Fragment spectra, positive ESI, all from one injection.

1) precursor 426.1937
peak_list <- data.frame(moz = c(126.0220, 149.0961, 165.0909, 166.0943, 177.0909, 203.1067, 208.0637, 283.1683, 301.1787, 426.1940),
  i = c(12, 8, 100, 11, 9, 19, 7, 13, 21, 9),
  annotation = c("C2H8NO3S+", "C10H13O+", "C10H13O2+", NA, "C11H13O2+", "C13H15O2+", "C7H14NO4S+", "C19H23O2+ (loss of C2H9NO4S)", "C19H25O3+ (loss of C2H7NO3S)", "precursor"))
C21H32NO6S+; most likely C21H31NO6S as [M+H]+. No structure assigned. Elutes at 199 s.

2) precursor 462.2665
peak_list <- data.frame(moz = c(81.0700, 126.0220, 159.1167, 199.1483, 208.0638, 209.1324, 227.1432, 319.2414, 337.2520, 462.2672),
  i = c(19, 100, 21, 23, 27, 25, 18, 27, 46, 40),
  annotation = c("C6H9+", "C2H8NO3S+", "C12H15+", "C15H19+", "C7H14NO4S+", "C16H17+", "C16H19O+", "C24H31+ (loss of C2H9NO4S)", "C24H33O+ (loss of C2H7NO3S)", "precursor"))
Tentative composition C26H40NO4S+. Elutes at 203 s.

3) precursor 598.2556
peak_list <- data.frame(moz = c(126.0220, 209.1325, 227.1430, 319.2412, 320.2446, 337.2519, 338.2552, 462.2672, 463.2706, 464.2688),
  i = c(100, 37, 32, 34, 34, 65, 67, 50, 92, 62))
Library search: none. No formula scored well. Elutes at 182 s.

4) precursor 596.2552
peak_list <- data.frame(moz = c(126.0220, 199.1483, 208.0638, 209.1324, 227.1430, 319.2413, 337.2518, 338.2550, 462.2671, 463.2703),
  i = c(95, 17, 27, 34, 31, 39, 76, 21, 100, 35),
  annotation = c("C2H8NO3S+", "C15H19+", "C7H14NO4S+", "C16H17+", "C16H19O+", "C24H31+", "C24H33O+", NA, "C22H40NO9+ (loss of C4H6OS2)", NA))
[M+H]+ of C26H45NO10S2; a weak lead is 3-Sulfocholyltaurine, CC(CCC(=O)NCCS(=O)(=O)O)C1CCC2C3C(O)CC4CC(OS(=O)(=O)O)CCC4(C)C3CC(O)C12C or something close to it. Elutes at 208 s.
Chance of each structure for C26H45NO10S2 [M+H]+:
  40% 3-Sulfocholyltaurine, CC(CCC(=O)NCCS(=O)(=O)O)C1CCC2C3C(O)CC4CC(OS(=O)(=O)O)CCC4(C)C3CC(O)C12C
  13% CC(CCC(=O)NCCS(=O)(=O)O)C1CCC2C3C(OS(=O)(=O)O)CC4CC(O)CCC4(C)C3CC(O)C12C
  6% CC(CCC(=O)NCCS(=O)(=O)O)C1CCC2C3C(OS(=O)(=O)O)C(O)C4CC(O)CCC4(C)C3CCC12C
  41% something else

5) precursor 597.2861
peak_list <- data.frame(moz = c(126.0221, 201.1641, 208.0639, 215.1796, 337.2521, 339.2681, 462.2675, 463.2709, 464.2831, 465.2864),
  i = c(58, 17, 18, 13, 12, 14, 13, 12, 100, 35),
  annotation = c("C2H8NO3S+", "C15H21+", "C7H14NO4S+", "C16H23+", NA, "C24H35O+", "C22H40NO9+ (loss of C4H9NS2)", "C23H43O7S+ (loss of C3H6N2O2S)", "C22H42NO9+ (loss of C4H7NS2)", NA))
[M+NH4]+ of C26H45NO9S2; probably Taurochenodeoxycholic acid 3-sulfate, CC(CCC(=O)NCCS(=O)(=O)O)C1CCC2C3C(O)CC4CC(OS(=O)(=O)O)CCC4(C)C3CCC12C or a near isomer. Class: Steroids and steroid derivatives. Elutes at 232 s.
Chance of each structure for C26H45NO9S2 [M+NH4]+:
  38% Taurochenodeoxycholic acid 3-sulfate, CC(CCC(=O)NCCS(=O)(=O)O)C1CCC2C3C(O)CC4CC(OS(=O)(=O)O)CCC4(C)C3CCC12C
  12% Taurochenodeoxycholic acid 7-sulfate, CC(CCC(=O)NCCS(=O)(=O)O)C1CCC2C3C(OS(=O)(=O)O)CC4CC(O)CCC4(C)C3CCC12C
  9% taurodeoxycholic acid 3-sulfate, CC(CCC(=O)NCCS(=O)(=O)O)C1CCC2C3CCC4CC(OS(=O)(=O)O)CCC4(C)C3CC(O)C12C
  41% something else

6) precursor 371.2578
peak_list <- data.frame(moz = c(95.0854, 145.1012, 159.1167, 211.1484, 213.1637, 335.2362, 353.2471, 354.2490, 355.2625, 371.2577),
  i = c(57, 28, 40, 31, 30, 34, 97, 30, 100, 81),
  annotation = c("C7H11+", "C11H13+", "C12H15+", "C16H19+ (loss of C8H16O3)", "C16H21+ (loss of C8H14O3)", "C24H31O+ (loss of 2 H2O)", "C24H33O2+ (loss of H2O)", NA, NA, "precursor"))
The ion is C24H35O3+. Class: Steroids and steroid derivatives. Elutes at 217 s.

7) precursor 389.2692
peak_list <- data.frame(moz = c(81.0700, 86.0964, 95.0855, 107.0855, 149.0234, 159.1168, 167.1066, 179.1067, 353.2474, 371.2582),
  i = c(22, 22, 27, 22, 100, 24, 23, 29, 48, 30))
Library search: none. No formula scored well. Mass differences fit H2O to 371.2582, 2 H2O to 353.2474. Low-mass fragments fit 159.1168 C12H15+, 107.0855 C8H11+, 95.0855 C7H11+, 86.0964 C5H12N+, 81.0700 C6H9+. Commonly read as 86.0964 (leucine or isoleucine immonium), though other structures fit. Elutes at 196 s.

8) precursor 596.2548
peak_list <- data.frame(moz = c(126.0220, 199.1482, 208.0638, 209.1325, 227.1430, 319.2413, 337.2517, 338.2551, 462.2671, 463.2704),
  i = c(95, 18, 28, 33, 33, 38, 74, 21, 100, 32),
  annotation = c("C2H8NO3S+", "C15H19+", "C7H14NO4S+", "C16H17+", "C16H19O+", "C24H31+", "C24H33O+", NA, "C22H40NO9+ (loss of C4H6OS2)", NA))
[M+H]+ of C26H45NO10S2; a weak lead is 3-Sulfocholyltaurine, CC(CCC(=O)NCCS(=O)(=O)O)C1CCC2C3C(O)CC4CC(OS(=O)(=O)O)CCC4(C)C3CC(O)C12C or something close to it. Elutes at 187 s.
Chance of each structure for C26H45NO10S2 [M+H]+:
  40% 3-Sulfocholyltaurine, CC(CCC(=O)NCCS(=O)(=O)O)C1CCC2C3C(O)CC4CC(OS(=O)(=O)O)CCC4(C)C3CC(O)C12C
  13% CC(CCC(=O)NCCS(=O)(=O)O)C1CCC2C3C(OS(=O)(=O)O)CC4CC(O)CCC4(C)C3CC(O)C12C
  6% CC(CCC(=O)NCCS(=O)(=O)O)C1CCC2C3C(OS(=O)(=O)O)C(O)C4CC(O)CCC4(C)C3CCC12C
  41% something else

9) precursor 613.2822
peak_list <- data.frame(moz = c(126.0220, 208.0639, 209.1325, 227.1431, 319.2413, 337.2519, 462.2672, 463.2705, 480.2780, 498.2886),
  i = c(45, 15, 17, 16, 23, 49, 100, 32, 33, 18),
  annotation = c("C2H8NO3S+", "C7H14NO4S+", NA, "C16H19O+", NA, NA, "C22H40NO9+ (loss of C4H9NOS2)", NA, "C22H42NO10+ (loss of C4H7NS2)", "C23H48NO6S2+ (loss of C3HNO4)"))
[M+NH4]+ of C26H45NO10S2; a weak lead is 3-Sulfocholyltaurine, CC(CCC(=O)NCCS(=O)(=O)O)C1CCC2C3C(O)CC4CC(OS(=O)(=O)O)CCC4(C)C3CC(O)C12C or something close to it. Class: Steroids and steroid derivatives. Elutes at 208 s.
Chance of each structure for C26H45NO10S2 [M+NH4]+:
  28% 3-Sulfocholyltaurine, CC(CCC(=O)NCCS(=O)(=O)O)C1CCC2C3C(O)CC4CC(OS(=O)(=O)O)CCC4(C)C3CC(O)C12C
  14% CC(CCC(=O)NCCS(=O)(=O)O)C1CCC2C3C(OS(=O)(=O)O)CC4CC(O)CCC4(C)C3CC(O)C12C
  3% CC(CCC(=O)NCCS(=O)(=O)O)C1CCC2C3C(O)CC4CC(O)CCC4(C)C3CC(OS(=O)(=O)O)C12C (in silico)
  55% something else

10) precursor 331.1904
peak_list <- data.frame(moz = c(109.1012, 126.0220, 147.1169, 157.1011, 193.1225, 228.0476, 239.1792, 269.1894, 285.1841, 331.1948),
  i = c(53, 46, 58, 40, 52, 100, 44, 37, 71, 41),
  annotation = c("C8H13+", NA, "C11H15+ (loss of C9H12O4)", "C12H13+ (loss of C8H14O4)", "C12H17O2+ (loss of C8H10O2)", NA, "C18H23+ (loss of C2H4O4)", "C19H25O+ (loss of CH2O3)", "C19H25O2+ (loss of CH2O2)", NA))
The ion is C20H27O4+. Elutes at 234 s.

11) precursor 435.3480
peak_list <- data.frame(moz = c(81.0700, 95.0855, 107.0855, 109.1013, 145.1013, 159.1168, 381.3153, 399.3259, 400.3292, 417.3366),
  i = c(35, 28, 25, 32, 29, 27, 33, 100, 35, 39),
  annotation = c("C6H9+", "C7H11+", "C8H11+", "C8H13+", "C11H13+", "C12H15+", "C27H41O+ (loss of 3 H2O)", "C27H43O2+ (loss of 2 H2O)", NA, "C27H45O3+ (loss of H2O)"))
[M+H-H2O]+ of C27H48O5; probably Latimerol, CC(CCCC(CO)CO)C1CCC2C3C(O)CC4CC(O)CCC4(C)C3CC(O)C12C or a near isomer. Class: Steroids and steroid derivatives. Elutes at 234 s.

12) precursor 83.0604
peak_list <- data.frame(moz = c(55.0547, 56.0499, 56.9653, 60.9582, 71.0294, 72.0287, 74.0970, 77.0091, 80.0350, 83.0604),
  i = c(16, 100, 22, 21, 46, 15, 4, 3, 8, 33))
The ion is C4H7N2+. This scan alone may not settle the call. Elutes at 234 s.

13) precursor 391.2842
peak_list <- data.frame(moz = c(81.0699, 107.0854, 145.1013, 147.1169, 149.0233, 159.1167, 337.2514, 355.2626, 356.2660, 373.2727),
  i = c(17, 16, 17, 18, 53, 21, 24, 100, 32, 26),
  annotation = c("C6H9+", "C8H11+", "C11H13+", "C11H15+", "C8H5O3+", "C12H15+", "C24H33O+ (loss of 3 H2O)", "C24H35O2+ (loss of 2 H2O)", NA, "C24H37O3+ (loss of H2O)"))
[M+H-H2O]+ of C24H40O5; a weak lead is cholic acid, CC(CCC(=O)O)C1CCC2C3C(O)CC4CC(O)CCC4(C)C3CC(O)C12C or something close to it. Class: Steroids and steroid derivatives. Elutes at 228 s.
Chance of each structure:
  14% 3alpha,12beta-Dihydroxy-5beta-chol-9(11)-en-24-oic Acid, CC(CCC(=O)O)C1CCC2C3CCC4CC(O)CCC4(C)C3=CC(O)C12C as [M+H]+
  4% 3beta-Hydroxy-11-oxo-5beta-cholan-24-oic Acid, CC(CCC(=O)O)C1CCC2C3CCC4CC(O)CCC4(C)C3C(=O)CC12C as [M+H]+
  4% CC(CCC(=O)O)C1CCC2C3C(O)CC4CC(O)CCC4(C)C3C(O)CC12C as [M+H-H2O]+
  3% cholic acid, CC(CCC(=O)O)C1CCC2C3C(O)CC4CC(O)CCC4(C)C3CC(O)C12C as [M+H-H2O]+
  75% something else

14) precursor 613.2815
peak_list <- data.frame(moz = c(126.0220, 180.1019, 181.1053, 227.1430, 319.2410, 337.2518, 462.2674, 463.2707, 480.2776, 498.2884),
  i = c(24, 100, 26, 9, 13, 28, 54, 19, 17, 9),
  annotation = c("C2H8NO3S+", "C10H14NO2+", NA, "C16H19O+", NA, NA, "C22H40NO9+ (loss of C4H9NOS2)", NA, "C22H42NO10+ (loss of C4H7NS2)", NA))
[M+NH4]+ of C26H45NO10S2; a weak lead is 3-Sulfocholyltaurine, CC(CCC(=O)NCCS(=O)(=O)O)C1CCC2C3C(O)CC4CC(OS(=O)(=O)O)CCC4(C)C3CC(O)C12C or something close to it. Class: Steroids and steroid derivatives. Elutes at 230 s.
Chance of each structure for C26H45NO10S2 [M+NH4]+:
  13% 3-Sulfocholyltaurine, CC(CCC(=O)NCCS(=O)(=O)O)C1CCC2C3C(O)CC4CC(OS(=O)(=O)O)CCC4(C)C3CC(O)C12C
  6% CC(CCC(=O)NCCS(=O)(=O)O)C1CCC2C3C(OS(=O)(=O)O)CC4CC(O)CCC4(C)C3CC(O)C12C
  4% CC(CCC(=O)NCCS(=O)(=O)O)C1CCC2C3C(OS(=O)(=O)O)C(O)C4CC(O)CCC4(C)C3CCC12C
  77% something else

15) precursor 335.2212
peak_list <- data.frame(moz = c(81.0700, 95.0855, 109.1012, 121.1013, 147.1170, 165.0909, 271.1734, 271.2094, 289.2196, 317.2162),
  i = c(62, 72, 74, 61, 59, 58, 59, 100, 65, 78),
  annotation = c("C6H9+", "C7H11+", "C8H13+", "C9H13+", "C11H15+ (loss of C9H16O4)", "C10H13O2+ (loss of C10H18O2)", NA, NA, NA, NA))
The ion is C20H31O4+. Elutes at 218 s.

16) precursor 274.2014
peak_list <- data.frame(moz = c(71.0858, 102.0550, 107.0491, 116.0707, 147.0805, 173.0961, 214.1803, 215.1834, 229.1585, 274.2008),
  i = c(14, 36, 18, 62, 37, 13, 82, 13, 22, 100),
  annotation = c("C5H11+", "C4H8NO2+ (loss of C10H20O2)", "C7H7O+ (loss of C7H21NO3)", "C5H10NO2+ (loss of C9H18O2)", "C10H11O+ (loss of C4H17NO3)", NA, "C12H24NO2+ (loss of C2H4O2)", NA, NA, "precursor"))
C14H28NO4+; most likely C14H27NO4 as [M+H]+. No structure assigned. Class: Carboxylic acids and derivatives. Elutes at 178 s.

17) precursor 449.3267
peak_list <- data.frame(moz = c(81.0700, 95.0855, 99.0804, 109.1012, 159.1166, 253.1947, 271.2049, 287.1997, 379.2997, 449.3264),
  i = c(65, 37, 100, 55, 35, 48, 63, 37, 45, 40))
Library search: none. Candidate ion formulas, none certain: C28H41N4O+ (score 0.28, explains 100%). Low-mass fragments fit 159.1166 C12H15+, 109.1012 C8H13+, 95.0855 C7H11+, 81.0700 C6H9+. Elutes at 202 s.

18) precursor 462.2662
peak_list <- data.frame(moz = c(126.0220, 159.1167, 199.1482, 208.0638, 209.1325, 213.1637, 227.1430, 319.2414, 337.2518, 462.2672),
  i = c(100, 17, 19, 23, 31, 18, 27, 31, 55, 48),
  annotation = c("C2H8NO3S+", "C12H15+", "C15H19+", "C7H14NO4S+", "C16H17+", "C16H21+", "C16H19O+", "C24H31+ (loss of C2H9NO4S)", "C24H33O+ (loss of C2H7NO3S)", "precursor"))
Tentative composition C26H40NO4S+. Elutes at 179 s.

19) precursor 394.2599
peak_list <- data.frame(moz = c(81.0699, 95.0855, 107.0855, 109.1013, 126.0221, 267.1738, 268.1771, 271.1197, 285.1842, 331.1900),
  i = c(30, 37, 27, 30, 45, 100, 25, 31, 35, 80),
  annotation = c("C6H9+", "C7H11+", "C8H11+", "C8H13+", NA, "C19H23O+ (loss of C3H13NO4)", NA, NA, "C19H25O2+ (loss of C3H11NO3)", "C20H27O4+ (loss of C2H9NO)"))
C22H36NO5+; most likely C22H32O5 as [M+NH4]+. No structure assigned. Elutes at 212 s.

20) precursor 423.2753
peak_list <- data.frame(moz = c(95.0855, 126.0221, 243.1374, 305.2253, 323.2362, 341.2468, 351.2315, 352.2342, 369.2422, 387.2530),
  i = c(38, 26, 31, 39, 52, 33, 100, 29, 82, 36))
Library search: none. Candidate ion formulas, none certain: C25H35N4O2+ (score 0.27, explains 91%). Mass differences fit 2 H2O to 387.2530. Low-mass fragments fit 95.0855 C7H11+. Elutes at 198 s.

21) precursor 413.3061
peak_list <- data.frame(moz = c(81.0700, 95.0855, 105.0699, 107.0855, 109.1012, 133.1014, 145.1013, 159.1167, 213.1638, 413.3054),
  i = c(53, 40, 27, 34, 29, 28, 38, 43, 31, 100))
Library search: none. No formula scored well. Low-mass fragments fit 159.1167 C12H15+, 145.1013 C11H13+, 133.1014 C10H13+, 109.1012 C8H13+, 107.0855 C8H11+, 105.0699 C8H9+, 95.0855 C7H11+, 81.0700 C6H9+. Elutes at 233 s.

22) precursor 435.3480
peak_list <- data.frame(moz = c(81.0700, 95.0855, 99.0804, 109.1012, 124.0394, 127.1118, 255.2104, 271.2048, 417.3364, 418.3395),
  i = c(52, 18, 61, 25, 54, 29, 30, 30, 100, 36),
  annotation = c("C6H9+", "C7H11+", "C6H11O+", "C8H13+", NA, "C8H15O+", NA, NA, "C27H45O3+ (loss of H2O)", NA))
C27H47O4+; most likely C27H46O4 as [M+H]+. No structure assigned. Class: Steroids and steroid derivatives. Elutes at 212 s.

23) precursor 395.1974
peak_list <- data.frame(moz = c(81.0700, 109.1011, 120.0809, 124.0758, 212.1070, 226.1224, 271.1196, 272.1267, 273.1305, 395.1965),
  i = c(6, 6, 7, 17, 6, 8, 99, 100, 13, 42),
  annotation = c("C6H9+", "C8H13+", "C8H10N+", "C7H10NO+", "C14H14NO+ (loss of C9H13NO3)", "C15H16NO+ (loss of C8H11NO3)", "C16H17NO3+•", "C16H18NO3+ (loss of C7H9NO)", NA, "precursor"))
Tentative composition C23H27N2O4+. Elutes at 223 s.

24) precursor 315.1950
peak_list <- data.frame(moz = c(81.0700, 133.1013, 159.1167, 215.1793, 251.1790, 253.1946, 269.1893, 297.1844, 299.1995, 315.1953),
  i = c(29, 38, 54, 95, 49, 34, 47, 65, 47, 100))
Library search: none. No formula scored well. Mass differences fit H2O to 297.1844, CH2O2 to 269.1893, CH2O2 + H2O to 251.1790. Low-mass fragments fit 159.1167 C12H15+, 133.1013 C10H13+, 81.0700 C6H9+. Elutes at 180 s.

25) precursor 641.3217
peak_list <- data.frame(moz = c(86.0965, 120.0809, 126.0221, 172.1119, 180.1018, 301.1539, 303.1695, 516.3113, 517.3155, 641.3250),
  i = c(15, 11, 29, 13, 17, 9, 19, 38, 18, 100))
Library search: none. Candidate ion formulas, none certain: C38H45N2O7+ (score 0.17, explains 96%). Low-mass fragments fit 172.1119 C12H14N+, 120.0809 C8H10N+, 86.0965 C5H12N+. Commonly read as 120.0809 (phenylalanine immonium), 86.0965 (leucine or isoleucine immonium), though other structures fit. Elutes at 207 s.

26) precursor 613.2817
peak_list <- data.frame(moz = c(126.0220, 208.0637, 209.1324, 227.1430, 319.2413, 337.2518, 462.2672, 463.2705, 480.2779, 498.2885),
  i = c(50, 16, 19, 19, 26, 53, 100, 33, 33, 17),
  annotation = c("C2H8NO3S+", "C7H14NO4S+", NA, "C16H19O+", NA, NA, "C22H40NO9+ (loss of C4H9NOS2)", NA, "C22H42NO10+ (loss of C4H7NS2)", NA))
[M+NH4]+ of C26H45NO10S2; a weak lead is 3-Sulfocholyltaurine, CC(CCC(=O)NCCS(=O)(=O)O)C1CCC2C3C(O)CC4CC(OS(=O)(=O)O)CCC4(C)C3CC(O)C12C or something close to it. Class: Steroids and steroid derivatives. Elutes at 187 s.
Chance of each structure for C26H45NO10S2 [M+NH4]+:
  28% 3-Sulfocholyltaurine, CC(CCC(=O)NCCS(=O)(=O)O)C1CCC2C3C(O)CC4CC(OS(=O)(=O)O)CCC4(C)C3CC(O)C12C
  14% CC(CCC(=O)NCCS(=O)(=O)O)C1CCC2C3C(OS(=O)(=O)O)CC4CC(O)CCC4(C)C3CC(O)C12C
  3% CC(CCC(=O)NCCS(=O)(=O)O)C1CCC2C3C(O)CC4CC(O)CCC4(C)C3CC(OS(=O)(=O)O)C12C (in silico)
  55% something else

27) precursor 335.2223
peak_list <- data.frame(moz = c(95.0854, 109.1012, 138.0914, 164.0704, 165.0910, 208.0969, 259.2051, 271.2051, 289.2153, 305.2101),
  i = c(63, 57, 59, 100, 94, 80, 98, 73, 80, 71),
  annotation = c("C7H11+", "C8H13+", NA, NA, "C10H13O2+ (loss of C10H18O2)", NA, "C18H27O+ (loss of C2H4O3)", "C19H27O+ (loss of CH2O2 + H2O)", "C19H29O2+ (loss of CH2O2)", "C19H29O3+ (loss of CH2O)"))
C20H31O4+; most likely C20H30O4 as [M+H]+. No structure assigned. Elutes at 207 s.

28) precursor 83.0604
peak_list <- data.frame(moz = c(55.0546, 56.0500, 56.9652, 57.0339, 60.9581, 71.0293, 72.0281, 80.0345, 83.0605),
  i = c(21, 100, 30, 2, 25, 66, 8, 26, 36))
The ion is C4H7N2+. This scan alone may not settle the call. Elutes at 218 s.

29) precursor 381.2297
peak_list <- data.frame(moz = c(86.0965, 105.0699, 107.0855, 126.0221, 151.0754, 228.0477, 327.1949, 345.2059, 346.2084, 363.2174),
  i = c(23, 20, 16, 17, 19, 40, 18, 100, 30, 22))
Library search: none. No formula scored well. Low-mass fragments fit 107.0855 C8H11+, 105.0699 C8H9+, 86.0965 C5H12N+. Commonly read as 86.0965 (leucine or isoleucine immonium), though other structures fit. Elutes at 180 s.

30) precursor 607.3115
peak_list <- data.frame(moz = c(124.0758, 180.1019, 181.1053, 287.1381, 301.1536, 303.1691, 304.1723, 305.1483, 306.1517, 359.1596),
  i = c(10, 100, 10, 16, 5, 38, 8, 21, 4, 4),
  annotation = c("C7H10NO+", "C10H14NO2+", NA, "C16H19N2O3+", "C17H21N2O3+", "C17H23N2O3+", NA, "C16H21N2O4+", NA, NA))
C33H43N4O7+; most likely C33H42N4O7 as [M+H]+. No structure assigned. Class: Tetrapyrroles and derivatives. Elutes at 228 s.

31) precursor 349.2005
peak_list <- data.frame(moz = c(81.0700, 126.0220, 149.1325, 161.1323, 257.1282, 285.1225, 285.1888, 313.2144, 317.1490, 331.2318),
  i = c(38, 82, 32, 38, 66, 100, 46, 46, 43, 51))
The ion is C20H29O5+. This scan alone may not settle the call. Elutes at 217 s.

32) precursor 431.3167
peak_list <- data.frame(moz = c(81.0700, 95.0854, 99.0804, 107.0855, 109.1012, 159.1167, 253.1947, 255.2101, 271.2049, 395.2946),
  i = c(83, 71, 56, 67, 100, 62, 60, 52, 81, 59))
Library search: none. No formula scored well. Mass differences fit 2 H2O to 395.2946. Low-mass fragments fit 159.1167 C12H15+, 109.1012 C8H13+, 107.0855 C8H11+, 95.0854 C7H11+, 81.0700 C6H9+. Elutes at 208 s.

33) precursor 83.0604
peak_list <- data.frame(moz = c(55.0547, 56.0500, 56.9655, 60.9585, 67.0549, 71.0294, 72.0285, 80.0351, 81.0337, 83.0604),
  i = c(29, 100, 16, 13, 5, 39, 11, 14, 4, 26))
C4H7N2+; most likely C4H6N2 as [M+H]+. No structure assigned. Elutes at 192 s.

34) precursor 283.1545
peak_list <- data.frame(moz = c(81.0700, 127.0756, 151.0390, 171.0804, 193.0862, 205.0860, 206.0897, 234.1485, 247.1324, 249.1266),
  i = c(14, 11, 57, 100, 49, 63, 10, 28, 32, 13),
  annotation = c("C6H9+", "C7H11O2+ (loss of C8H12O3)", "C8H7O3+ (loss of C7H16O2)", "C12H11O+ (loss of C3H12O4)", "C11H13O3+ (loss of C4H10O2)", "C12H13O3+ (loss of C3H10O2)", NA, NA, "C15H19O3+ (loss of 2 H2O)", NA))
C15H23O5+; most likely C15H22O5 as [M+H]+. No structure assigned. Elutes at 204 s.

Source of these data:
Organism: Mus musculus
Mass spectrometer: Q-Exactive
Preparation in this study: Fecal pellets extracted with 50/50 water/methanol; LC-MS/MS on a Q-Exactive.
Genotype: LDLR knockout
Setting: In chamber
Cage: 5
Time: collection 3
Treatment: intermittent hypoxia (IHH)
Dose: 6 weeks
Latitude and longitude as deposited: 32.84 N, 117.26 W
Material: feces
Extract: 50/50 water/methanol
Medium: high-fat diet
Title: Mouse Fecal Metabolites
